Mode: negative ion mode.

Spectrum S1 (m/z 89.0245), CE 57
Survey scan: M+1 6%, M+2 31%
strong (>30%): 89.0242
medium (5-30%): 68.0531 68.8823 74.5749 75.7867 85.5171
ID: Best ion formula, uncertain: C3H5O3-. This scan alone may not settle the call. tR 456 s.

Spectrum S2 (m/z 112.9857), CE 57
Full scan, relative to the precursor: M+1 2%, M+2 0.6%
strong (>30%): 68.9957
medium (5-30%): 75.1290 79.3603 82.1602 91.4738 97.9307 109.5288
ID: [M-H]- of C2HF3O2, probably Trifluoroacetic acid, O=C(O)C(F)(F)F. Likely class: Carboxylic acids and derivatives. Confidence 0.82. tR 458 s.
Possible structures for C2HF3O2 [M-H]- (probability): Trifluoroacetic acid, O=C(O)C(F)(F)F: 0.82; other: 0.18

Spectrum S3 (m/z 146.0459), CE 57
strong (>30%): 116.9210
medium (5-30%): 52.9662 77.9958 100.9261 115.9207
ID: Best ion formula, uncertain: C5H8NO4-. Some main peaks are unassigned, so the spectrum may be mixed. The spectrum may be mixed. tR 458 s.

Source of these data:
Source given for the study: Eggerthella lenta
MS platform: Thermo Q Exactive HF hybrid Orbitrap
Sample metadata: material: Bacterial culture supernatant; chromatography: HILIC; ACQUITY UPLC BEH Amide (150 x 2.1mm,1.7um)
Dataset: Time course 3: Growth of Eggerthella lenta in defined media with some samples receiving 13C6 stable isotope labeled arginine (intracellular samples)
